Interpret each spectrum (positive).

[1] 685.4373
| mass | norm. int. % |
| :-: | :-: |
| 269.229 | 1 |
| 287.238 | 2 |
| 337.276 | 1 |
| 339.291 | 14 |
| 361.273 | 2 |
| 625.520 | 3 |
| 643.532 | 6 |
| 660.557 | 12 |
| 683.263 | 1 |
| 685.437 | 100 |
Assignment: Composition C42H63NaO4P+; not identified further. A better scan would help confirm this. It comes off at 462 s.

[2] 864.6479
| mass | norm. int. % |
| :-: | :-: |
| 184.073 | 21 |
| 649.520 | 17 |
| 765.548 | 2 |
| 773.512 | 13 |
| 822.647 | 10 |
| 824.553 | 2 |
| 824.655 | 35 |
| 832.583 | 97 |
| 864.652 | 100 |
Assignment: Ion formula probably C50H91NO8P+. A better scan would help confirm this. It comes off at 460 s.

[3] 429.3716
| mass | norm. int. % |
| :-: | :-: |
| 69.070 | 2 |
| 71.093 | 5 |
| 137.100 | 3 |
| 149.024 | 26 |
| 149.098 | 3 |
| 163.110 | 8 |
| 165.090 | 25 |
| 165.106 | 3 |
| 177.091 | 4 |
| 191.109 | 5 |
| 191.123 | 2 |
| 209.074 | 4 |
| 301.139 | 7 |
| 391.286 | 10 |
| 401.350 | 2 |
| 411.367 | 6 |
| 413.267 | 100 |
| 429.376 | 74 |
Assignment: Ion formula probably C29H49O2+. A better scan would help confirm this. Some main peaks are unassigned, so the spectrum may be mixed. It comes off at 459 s.

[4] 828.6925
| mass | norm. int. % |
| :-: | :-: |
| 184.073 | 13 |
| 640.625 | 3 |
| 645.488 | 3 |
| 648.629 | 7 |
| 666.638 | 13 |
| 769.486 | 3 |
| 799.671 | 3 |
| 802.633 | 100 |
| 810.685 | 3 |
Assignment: Ion formula probably C48H94NO9+. A better scan would help confirm this. Some main peaks are unassigned, so the spectrum may be mixed. It comes off at 466 s.

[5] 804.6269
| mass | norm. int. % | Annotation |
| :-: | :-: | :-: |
| 184.073 | 18 |  |
| 322.348 | 4 |  |
| 335.331 | 4 |  |
| 385.275 | 100 |  |
| 413.267 | 2 |  |
| 414.271 | 2 |  |
| 420.324 | 55 |  |
| 508.284 | 8 | C25H44NNaO6P+ |
| 621.487 | 3 |  |
| 663.569 | 30 |  |
| 730.572 | 3 |  |
| 745.481 | 3 |  |
| 758.569 | 61 |  |
| 761.547 | 4 |  |
| 786.585 | 4 |  |
| 802.022 | 3 |  |
Assignment: Ion formula probably C46H88NNaO6P+. This ion alone may not settle the call. Estimated probability 0.72. It comes off at 468 s.

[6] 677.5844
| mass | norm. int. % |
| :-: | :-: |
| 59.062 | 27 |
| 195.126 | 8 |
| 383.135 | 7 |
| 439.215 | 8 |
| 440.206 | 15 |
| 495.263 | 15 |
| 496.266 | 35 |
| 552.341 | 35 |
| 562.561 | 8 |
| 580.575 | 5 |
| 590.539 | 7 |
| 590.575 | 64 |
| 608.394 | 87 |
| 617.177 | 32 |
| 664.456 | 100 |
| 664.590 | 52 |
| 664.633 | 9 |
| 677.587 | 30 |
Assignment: Ion formula probably C41H77N2O5+. A better scan would help confirm this. Some main peaks are unassigned, so the spectrum may be mixed. It comes off at 467 s.

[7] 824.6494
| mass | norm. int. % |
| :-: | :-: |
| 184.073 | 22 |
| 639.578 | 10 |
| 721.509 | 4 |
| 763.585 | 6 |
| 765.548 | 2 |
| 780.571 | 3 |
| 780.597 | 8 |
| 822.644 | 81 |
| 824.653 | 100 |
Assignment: Ion formula probably C48H89NO7P+. What was isolated is the M+2 isotope of that ion. Estimated probability 0.52. It comes off at 460 s.

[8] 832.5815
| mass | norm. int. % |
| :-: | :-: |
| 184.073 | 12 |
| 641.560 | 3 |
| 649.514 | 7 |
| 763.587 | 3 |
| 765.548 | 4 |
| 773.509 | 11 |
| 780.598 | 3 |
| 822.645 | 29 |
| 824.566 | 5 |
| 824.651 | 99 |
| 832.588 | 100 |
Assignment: Ion formula probably C46H84NNaO8P+. A better scan would help confirm this. Some main peaks are unassigned, so the spectrum may be mixed. It comes off at 460 s.

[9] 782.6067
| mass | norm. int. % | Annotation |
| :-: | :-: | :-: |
| 184.073 | 28 | C5H15NO4P+ |
| 641.588 | 100 | C43H77O3+ |
| 774.637 | 49 |  |
Assignment: Ion formula probably C45H85NO7P+. Estimated probability 0.56. It comes off at 469 s.

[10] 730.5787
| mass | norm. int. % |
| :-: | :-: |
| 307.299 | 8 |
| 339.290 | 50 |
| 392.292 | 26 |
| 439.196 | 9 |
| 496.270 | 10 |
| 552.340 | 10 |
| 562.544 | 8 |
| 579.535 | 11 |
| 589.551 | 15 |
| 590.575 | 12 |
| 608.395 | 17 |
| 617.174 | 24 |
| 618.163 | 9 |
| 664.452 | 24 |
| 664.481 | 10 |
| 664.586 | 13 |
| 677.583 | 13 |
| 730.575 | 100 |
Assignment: Ion formula probably C41H81NO7P+. It comes off at 467 s.

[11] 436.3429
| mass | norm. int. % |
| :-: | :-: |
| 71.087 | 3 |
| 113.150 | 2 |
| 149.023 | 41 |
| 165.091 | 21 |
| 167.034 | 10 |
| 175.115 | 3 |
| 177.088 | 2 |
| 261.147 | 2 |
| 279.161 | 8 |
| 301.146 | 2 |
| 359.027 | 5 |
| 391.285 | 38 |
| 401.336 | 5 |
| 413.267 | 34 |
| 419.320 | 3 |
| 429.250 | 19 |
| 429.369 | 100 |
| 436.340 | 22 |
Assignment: Composition C26H46NO4+; not identified further. A better scan would help confirm this. Some main peaks are unassigned, so the spectrum may be mixed. It comes off at 459 s.

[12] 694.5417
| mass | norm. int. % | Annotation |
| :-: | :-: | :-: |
| 441.208 | 3 |  |
| 496.273 | 6 |  |
| 497.273 | 4 |  |
| 579.537 | 61 |  |
| 601.524 | 4 |  |
| 609.399 | 6 |  |
| 641.513 | 100 | C34H74O8P+ (loss of C3H3N) |
| 665.467 | 16 |  |
| 665.514 | 39 | C36H74O8P+ (loss of CH3N) |
| 665.596 | 9 |  |
| 694.541 | 11 | C37H77NO8P+ precursor |
Assignment: Ion C37H77NO8P+, likely [M+NH4]+ of C37H73O8P; structure open. Likely class: Glycerophospholipids. Estimated probability 0.84. It comes off at 464 s.

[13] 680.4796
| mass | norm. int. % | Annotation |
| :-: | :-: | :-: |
| 439.205 | 4 | C26H32O4P+ |
| 495.268 | 19 | C30H40O4P+ |
| 551.332 | 22 | C34H48O4P+ |
| 607.394 | 31 | C38H56O4P+ (loss of C4H11N) |
| 663.456 | 100 | C42H64O4P+ (loss of NH3) |
| 680.483 | 8 | C42H67NO4P+ precursor |
Assignment: [M+NH4]+ of C42H63O4P, probably Tris(2,4-di-tert-butylphenyl)phosphate, CC(C)(C)c1ccc(OP(=O)(Oc2ccc(C(C)(C)C)cc2C(C)(C)C)Oc2ccc(C(C)(C)C)cc2C(C)(C)C)c(C(C)(C)C)c1. Estimated probability 0.73. It comes off at 460 s.
Ranked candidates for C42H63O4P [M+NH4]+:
  Tris(2,4-di-tert-butylphenyl)phosphate, CC(C)(C)c1ccc(OP(=O)(Oc2ccc(C(C)(C)C)cc2C(C)(C)C)Oc2ccc(C(C)(C)C)cc2C(C)(C)C)c(C(C)(C)C)c1, p=0.73
  tris(3,5-ditert-butylphenyl) phosphate, CC(C)(C)c1cc(OP(=O)(Oc2cc(C(C)(C)C)cc(C(C)(C)C)c2)Oc2cc(C(C)(C)C)cc(C(C)(C)C)c2)cc(C(C)(C)C)c1, p=0.04
  something else, p=0.23

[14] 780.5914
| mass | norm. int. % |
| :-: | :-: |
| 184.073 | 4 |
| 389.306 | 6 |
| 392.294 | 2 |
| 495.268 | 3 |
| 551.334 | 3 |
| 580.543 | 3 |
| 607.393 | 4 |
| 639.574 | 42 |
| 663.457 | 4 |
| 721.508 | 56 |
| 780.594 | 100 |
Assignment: Ion formula probably C45H83NO7P+. It comes off at 460 s.

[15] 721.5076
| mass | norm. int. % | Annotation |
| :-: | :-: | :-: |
| 59.063 | 8 |  |
| 327.079 | 1 |  |
| 383.142 | 2 |  |
| 439.204 | 7 | C26H32O4P+ |
| 495.268 | 27 | C30H40O4P+ |
| 551.331 | 22 | C34H48O4P+ |
| 580.541 | 2 |  |
| 607.393 | 20 | C38H56O4P+ |
| 663.457 | 27 | C42H64O4P+ (loss of C2H6N2) |
| 680.483 | 1 |  |
| 721.510 | 100 | C44H70N2O4P+ precursor |
Assignment: Ion formula probably C44H70N2O4P+. This ion alone may not settle the call. Estimated probability 0.84. It comes off at 460 s.

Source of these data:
Species: Mus musculus
Study design: Mouse dams were fed control, Mediterranean or Western high-fat diets, with or without bisphenol A, before and during pregnancy and lactation. Offspring were weaned onto control diet and their plasma was profiled by untargeted LC-MS at 10 months. The study asks whether prenatal diet affects metabolic programming.
Sample metadata: treatment: maternal control diet plus BPA; material: plasma; time: 10 months
Title: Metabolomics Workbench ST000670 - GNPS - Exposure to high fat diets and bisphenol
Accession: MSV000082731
